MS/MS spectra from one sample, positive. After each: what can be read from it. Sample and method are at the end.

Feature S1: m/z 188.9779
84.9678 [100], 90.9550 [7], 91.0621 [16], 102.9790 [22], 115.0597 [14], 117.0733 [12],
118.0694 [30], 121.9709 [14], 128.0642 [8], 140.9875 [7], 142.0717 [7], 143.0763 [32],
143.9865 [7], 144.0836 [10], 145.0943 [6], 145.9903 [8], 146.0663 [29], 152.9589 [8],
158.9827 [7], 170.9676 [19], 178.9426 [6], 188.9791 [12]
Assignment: Precursor loses H2O to 170.9676, C3H2O3 to 102.9790. Formula: undetermined. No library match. It comes off at 1.8 min.

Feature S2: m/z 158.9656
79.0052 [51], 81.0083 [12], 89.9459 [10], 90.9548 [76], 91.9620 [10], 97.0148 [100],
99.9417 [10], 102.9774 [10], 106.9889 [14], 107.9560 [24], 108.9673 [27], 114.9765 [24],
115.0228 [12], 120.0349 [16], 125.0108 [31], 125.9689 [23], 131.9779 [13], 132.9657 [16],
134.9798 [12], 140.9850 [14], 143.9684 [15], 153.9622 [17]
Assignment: Likely inorganic or metal-containing ion. This scan alone may not settle the call. Confidence 0.68. It comes off at 0.2 min.

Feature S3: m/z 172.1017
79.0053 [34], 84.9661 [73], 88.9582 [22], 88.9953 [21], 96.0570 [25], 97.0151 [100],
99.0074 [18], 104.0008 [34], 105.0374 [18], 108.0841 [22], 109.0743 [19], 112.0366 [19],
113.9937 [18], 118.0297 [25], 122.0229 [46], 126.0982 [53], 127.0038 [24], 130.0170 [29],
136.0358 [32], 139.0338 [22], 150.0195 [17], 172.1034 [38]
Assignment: Formula: undetermined. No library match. It comes off at 2.4 min.

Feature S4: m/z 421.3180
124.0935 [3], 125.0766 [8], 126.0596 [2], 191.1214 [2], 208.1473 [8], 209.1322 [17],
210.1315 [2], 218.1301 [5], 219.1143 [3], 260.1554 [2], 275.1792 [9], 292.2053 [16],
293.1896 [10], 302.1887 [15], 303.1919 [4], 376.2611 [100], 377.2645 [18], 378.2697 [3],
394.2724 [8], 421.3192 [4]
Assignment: Precursor loses C2H7N to 376.2611. Formula candidates: C23H41N4O3+ (63% of fragment height). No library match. It comes off at 3.2 min.

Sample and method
Sample origin: Mus musculus
Instrument: impact
Sample: extract: aqueous (50% methanol); material: ear tissue, lesion site or matched center; time: 8 weeks post-infection; treatment: uninfected control
Dataset: Leishmania major ear infection Apr 2017
Tags: cutaneous leishmaniasis, ear
Accession: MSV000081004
